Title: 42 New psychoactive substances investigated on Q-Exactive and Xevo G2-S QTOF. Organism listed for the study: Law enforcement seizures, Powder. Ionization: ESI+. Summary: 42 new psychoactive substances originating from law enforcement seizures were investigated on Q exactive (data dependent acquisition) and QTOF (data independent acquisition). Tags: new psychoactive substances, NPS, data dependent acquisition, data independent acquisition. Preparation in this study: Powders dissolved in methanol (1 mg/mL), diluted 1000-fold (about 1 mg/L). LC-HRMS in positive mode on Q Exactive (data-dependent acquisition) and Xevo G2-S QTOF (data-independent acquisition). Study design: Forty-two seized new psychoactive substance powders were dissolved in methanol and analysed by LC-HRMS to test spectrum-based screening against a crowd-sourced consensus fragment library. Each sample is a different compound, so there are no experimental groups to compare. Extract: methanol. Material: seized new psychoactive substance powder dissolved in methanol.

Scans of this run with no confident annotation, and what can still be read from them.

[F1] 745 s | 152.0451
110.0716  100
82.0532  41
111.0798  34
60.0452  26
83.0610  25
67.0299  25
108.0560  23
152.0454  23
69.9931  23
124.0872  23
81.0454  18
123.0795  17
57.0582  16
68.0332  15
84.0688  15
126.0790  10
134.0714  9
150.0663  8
Ion formula probably C6H6N3O2+. This spectrum alone may not be enough to confirm it. Some main peaks are unassigned, so the spectrum may be mixed.

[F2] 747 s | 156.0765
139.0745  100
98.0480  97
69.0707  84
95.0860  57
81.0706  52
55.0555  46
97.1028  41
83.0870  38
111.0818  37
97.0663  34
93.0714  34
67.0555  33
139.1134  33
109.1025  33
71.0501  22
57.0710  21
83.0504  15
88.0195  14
Ion formula probably C6H10N3O2+. This ion alone may not settle the call.

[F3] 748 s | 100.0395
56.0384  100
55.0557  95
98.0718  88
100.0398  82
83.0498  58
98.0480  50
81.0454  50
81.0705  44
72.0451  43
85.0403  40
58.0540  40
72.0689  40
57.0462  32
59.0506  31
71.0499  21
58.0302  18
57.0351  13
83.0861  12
Ion formula probably C4H6NO2+. This spectrum alone may not be enough to confirm it. Some main peaks are unassigned, so the spectrum may be mixed.

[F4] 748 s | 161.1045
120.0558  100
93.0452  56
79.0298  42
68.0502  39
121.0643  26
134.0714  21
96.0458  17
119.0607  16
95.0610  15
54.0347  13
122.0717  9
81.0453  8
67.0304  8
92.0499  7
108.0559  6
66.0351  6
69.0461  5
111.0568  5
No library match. No formula scored well. Fragments with one fitting formula: 95.0610 C5H7N2+, 81.0453 C4H5N2+, 68.0502 C4H6N+, 54.0347 C3H4N+.

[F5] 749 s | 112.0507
70.0533  100
71.0373  60
110.0717  9
83.0610  6
69.0455  5 = C3H5N2+ (HNCO lost)
55.0187  5 = C3H3O+ (CH3N3 lost)
70.0295  3
72.0406  2
Ion formula probably C4H6N3O+. This spectrum alone may not be enough to confirm it. (p = 0.81)
